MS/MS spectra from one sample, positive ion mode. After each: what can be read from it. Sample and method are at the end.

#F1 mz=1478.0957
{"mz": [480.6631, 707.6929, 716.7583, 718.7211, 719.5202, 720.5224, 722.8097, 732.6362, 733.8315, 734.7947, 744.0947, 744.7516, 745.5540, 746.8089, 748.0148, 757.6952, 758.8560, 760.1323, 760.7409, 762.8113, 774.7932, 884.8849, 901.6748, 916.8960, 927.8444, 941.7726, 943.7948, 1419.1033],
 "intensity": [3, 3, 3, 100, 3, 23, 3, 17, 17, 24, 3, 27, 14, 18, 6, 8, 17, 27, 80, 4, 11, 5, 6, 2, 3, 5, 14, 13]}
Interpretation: Ion formula probably C82H156N2NaO14P2+. This ion alone may not settle the call. Much of the strong signal is not assigned to this ion. RT 3468 s.

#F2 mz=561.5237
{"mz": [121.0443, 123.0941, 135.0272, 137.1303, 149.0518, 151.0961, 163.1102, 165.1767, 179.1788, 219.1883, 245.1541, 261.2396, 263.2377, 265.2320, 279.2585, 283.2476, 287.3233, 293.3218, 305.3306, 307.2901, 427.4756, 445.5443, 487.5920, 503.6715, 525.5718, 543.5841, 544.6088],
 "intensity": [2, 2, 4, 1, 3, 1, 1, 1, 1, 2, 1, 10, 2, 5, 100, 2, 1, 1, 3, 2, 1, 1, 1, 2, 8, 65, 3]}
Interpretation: Ion formula probably C37H69O3+. This scan alone may not settle the call. Much of the strong signal is not assigned to this ion. RT 3470 s.

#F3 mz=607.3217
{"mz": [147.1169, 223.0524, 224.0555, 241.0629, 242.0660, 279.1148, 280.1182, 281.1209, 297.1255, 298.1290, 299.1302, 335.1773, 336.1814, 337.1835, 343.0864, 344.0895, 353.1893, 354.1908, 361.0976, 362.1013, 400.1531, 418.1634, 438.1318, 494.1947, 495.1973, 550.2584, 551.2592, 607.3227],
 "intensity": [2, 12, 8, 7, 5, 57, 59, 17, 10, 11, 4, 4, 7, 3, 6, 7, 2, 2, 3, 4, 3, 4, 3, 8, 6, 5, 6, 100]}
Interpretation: Ion formula probably C33H51O6P2+. The selected precursor is its M+2 isotope peak. RT 3470 s.

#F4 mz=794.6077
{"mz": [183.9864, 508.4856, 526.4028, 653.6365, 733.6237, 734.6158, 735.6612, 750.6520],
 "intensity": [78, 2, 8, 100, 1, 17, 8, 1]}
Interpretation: Ion formula probably C46H85NO7P+. RT 3474 s.

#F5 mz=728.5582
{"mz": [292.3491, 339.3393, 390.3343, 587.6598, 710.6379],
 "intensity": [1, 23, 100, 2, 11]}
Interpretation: Ion formula probably C41H79NO7P+. RT 3475 s.

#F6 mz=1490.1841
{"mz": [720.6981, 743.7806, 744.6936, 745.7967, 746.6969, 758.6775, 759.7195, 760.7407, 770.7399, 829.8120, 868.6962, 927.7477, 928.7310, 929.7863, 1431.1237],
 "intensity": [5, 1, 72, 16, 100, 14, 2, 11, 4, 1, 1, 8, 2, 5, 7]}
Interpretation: Ion formula probably C82H168N2NaO14P2+. This ion alone may not settle the call. Much of the strong signal is not assigned to this ion. RT 3480 s.

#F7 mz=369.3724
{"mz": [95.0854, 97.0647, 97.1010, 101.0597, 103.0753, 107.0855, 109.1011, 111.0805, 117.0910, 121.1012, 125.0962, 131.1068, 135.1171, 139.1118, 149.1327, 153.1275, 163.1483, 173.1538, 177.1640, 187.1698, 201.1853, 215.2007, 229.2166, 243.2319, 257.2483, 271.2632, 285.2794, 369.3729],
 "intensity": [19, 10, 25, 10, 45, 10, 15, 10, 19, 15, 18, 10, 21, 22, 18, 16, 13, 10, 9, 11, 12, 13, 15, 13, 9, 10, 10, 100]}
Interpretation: Ion formula probably C24H49O2+. Class: Fatty Acyls. (p = 0.89). RT 3481 s.
Peak formulas, by exact mass: 95.0854 C7H11+ | 97.0647 C6H9O+ | 97.1010 C7H13+ | 101.0597 C5H9O2+ | 103.0753 C5H11O2+ | 107.0855 C8H11+ | 109.1011 C8H13+ | 111.0805 C7H11O+ | 117.0910 C6H13O2+ | 121.1012 C9H13+ | 125.0962 C8H13O+ | 131.1068 C7H15O2+ | 135.1171 C10H15+ | 139.1118 C9H15O+ | 149.1327 C11H17+ | 153.1275 C10H17O+ | 163.1483 C12H19+ | 173.1538 C10H21O2+ | 177.1640 C13H21+ | 187.1698 C11H23O2+ | 201.1853 C12H25O2+ | 215.2007 C13H27O2+ | 229.2166 C14H29O2+ | 243.2319 C15H31O2+ | 257.2483 C16H33O2+ | 271.2632 C17H35O2+ | 285.2794 C18H37O2+ | 369.3729 C24H49O2+ (precursor)

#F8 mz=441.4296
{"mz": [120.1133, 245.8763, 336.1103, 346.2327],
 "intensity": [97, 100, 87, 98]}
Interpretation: Ion formula probably C28H57O3+. This ion alone may not settle the call. RT 3482 s.

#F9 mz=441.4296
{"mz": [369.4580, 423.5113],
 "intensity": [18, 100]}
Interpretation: Ion formula probably C28H57O3+. This ion alone may not settle the call. Much of the strong signal is not assigned to this ion. RT 3482 s.

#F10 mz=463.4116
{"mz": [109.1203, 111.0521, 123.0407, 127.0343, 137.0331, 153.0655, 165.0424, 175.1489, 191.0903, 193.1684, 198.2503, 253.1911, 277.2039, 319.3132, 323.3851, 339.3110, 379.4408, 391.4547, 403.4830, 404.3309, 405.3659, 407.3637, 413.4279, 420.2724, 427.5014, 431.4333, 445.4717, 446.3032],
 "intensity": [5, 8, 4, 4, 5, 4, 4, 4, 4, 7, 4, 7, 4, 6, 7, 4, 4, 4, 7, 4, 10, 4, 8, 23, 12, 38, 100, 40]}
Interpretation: Ion formula probably C28H56NaO3+. This ion alone may not settle the call. RT 3489 s.

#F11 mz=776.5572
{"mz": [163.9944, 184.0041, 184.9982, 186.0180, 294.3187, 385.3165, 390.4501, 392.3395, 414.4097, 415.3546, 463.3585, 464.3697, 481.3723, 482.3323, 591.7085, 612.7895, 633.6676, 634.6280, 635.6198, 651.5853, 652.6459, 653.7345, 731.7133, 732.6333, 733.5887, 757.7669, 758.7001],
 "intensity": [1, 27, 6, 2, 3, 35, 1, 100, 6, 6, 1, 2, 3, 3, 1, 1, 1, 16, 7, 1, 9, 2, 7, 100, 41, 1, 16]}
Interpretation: Ion formula probably C45H79NO7P+. This scan alone may not settle the call. RT 3492 s.

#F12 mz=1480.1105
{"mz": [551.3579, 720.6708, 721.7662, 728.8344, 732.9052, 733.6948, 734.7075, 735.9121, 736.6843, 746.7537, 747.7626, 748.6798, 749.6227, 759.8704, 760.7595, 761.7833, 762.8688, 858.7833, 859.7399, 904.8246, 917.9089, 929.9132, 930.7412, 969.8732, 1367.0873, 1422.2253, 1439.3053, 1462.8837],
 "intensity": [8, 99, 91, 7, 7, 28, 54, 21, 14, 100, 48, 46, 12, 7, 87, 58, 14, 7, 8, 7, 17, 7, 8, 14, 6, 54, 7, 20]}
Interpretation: Ion formula probably C84H157N2O14P2+. This ion alone may not settle the call. Much of the strong signal is not assigned to this ion. RT 3493 s.

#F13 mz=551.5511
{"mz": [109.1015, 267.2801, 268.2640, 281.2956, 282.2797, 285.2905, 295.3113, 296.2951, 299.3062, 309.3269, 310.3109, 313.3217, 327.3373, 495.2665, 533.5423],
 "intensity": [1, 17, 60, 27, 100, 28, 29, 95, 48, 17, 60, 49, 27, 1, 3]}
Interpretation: Tentatively N-[2-(hexadecanoylamino)ethyl]heptadecanamide, CCCCCCCCCCCCCCCCC(=O)NCCNC(=O)CCCCCCCCCCCCCCC or a related isomer (C35H70N2O2, [M+H]+). Class: Fatty Acyls. (p = 0.57). RT 3501 s.
Peak formulas, by exact mass: 267.2801 C17H35N2+ | 268.2640 C17H34NO+ | 281.2956 C18H37N2+ | 282.2797 C18H36NO+ | 285.2905 C17H37N2O+ | 295.3113 C19H39N2+ | 296.2951 C19H38NO+ | 299.3062 C18H39N2O+ | 309.3269 C20H41N2+ | 310.3109 C20H40NO+ | 313.3217 C19H41N2O+ | 327.3373 C20H43N2O+
Chance of each structure for C35H70N2O2 [M+H]+: 0.57 N-[2-(hexadecanoylamino)ethyl]heptadecanamide, CCCCCCCCCCCCCCCCC(=O)NCCNC(=O)CCCCCCCCCCCCCCC | 0.08 N-[3-(hexadecanoylamino)propyl]hexadecanamide, CCCCCCCCCCCCCCCC(=O)NCCCNC(=O)CCCCCCCCCCCCCCC | 0.35 none of these

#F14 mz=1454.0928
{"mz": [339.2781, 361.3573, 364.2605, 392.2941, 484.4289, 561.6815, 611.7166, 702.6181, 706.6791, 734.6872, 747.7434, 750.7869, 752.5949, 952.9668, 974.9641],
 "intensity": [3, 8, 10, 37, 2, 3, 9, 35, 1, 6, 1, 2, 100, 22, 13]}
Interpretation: Ion formula probably C80H156N2NaO14P2+. This ion alone may not settle the call. Much of the strong signal is not assigned to this ion. RT 3505 s.

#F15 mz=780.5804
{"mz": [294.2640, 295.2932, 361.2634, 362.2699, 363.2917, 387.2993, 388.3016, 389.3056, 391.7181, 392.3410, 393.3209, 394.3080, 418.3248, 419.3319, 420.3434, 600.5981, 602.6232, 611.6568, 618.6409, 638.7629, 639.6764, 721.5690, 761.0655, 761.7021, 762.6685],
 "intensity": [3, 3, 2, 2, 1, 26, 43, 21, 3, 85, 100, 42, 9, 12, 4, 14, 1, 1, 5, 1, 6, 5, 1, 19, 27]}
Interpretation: Ion formula probably C45H81NO7P+. The selected precursor is its M+2 isotope peak. (p = 0.81). RT 3507 s.

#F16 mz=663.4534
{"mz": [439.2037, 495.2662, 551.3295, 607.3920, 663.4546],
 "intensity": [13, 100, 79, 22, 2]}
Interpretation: [M+H]+ of C42H63O4P; probably Tris(2,4-di-tert-butylphenyl)phosphate, CC(C)(C)c1ccc(OP(=O)(Oc2ccc(C(C)(C)C)cc2C(C)(C)C)Oc2ccc(C(C)(C)C)cc2C(C)(C)C)c(C(C)(C)C)c1 or a near isomer. Class: Organic phosphoric acids and derivatives. (p = 0.75). RT 3518 s.
Peak formulas, by exact mass: 439.2037 C26H32O4P+ | 495.2662 C30H40O4P+ | 551.3295 C34H48O4P+ | 607.3920 C38H56O4P+ | 663.4546 C42H64O4P+ (precursor)
Chance of each structure for C42H63O4P [M+H]+: 0.40 Tris(2,4-di-tert-butylphenyl)phosphate, CC(C)(C)c1ccc(OP(=O)(Oc2ccc(C(C)(C)C)cc2C(C)(C)C)Oc2ccc(C(C)(C)C)cc2C(C)(C)C)c(C(C)(C)C)c1 | 0.04 tris(3,5-ditert-butylphenyl) phosphate, CC(C)(C)c1cc(OP(=O)(Oc2cc(C(C)(C)C)cc(C(C)(C)C)c2)Oc2cc(C(C)(C)C)cc(C(C)(C)C)c2)cc(C(C)(C)C)c1 | 0.56 none of these

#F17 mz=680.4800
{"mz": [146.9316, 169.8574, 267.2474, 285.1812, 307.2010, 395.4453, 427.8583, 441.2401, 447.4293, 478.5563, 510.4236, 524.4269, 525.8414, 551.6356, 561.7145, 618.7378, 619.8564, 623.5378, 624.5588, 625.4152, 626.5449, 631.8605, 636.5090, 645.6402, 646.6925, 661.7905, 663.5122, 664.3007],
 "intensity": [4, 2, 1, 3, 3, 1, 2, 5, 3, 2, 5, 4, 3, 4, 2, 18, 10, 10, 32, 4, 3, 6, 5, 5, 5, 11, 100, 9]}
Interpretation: Composition C42H67NO4P+; not identified further. This ion alone may not settle the call. Much of the strong signal is not assigned to this ion. RT 3519 s.

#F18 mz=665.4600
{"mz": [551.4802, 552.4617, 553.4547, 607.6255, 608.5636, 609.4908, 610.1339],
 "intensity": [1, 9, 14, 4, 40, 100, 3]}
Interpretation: Ion formula probably C42H64O4P+. The selected precursor is its M+2 isotope peak. RT 3519 s.

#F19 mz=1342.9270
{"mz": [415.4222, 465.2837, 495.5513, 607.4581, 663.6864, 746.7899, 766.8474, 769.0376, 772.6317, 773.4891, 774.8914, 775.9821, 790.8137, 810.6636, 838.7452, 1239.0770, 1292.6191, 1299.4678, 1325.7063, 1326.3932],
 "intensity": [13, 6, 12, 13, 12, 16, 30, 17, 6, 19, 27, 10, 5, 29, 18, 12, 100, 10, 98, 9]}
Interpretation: Composition C84H130NO8P2+; not identified further. This ion alone may not settle the call. Much of the strong signal is not assigned to this ion. RT 3520 s.

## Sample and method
Sample origin: Homo sapiens
MS platform: LTQ Orbitrap Velos
Study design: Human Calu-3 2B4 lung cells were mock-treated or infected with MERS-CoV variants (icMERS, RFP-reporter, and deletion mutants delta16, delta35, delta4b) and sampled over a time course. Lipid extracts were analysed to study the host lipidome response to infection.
Method: lipidomics, positive mode
Material: Calu-3 2B4 cells
Treatment: icMERS-CoV infection
Time: 18 hours
Dataset: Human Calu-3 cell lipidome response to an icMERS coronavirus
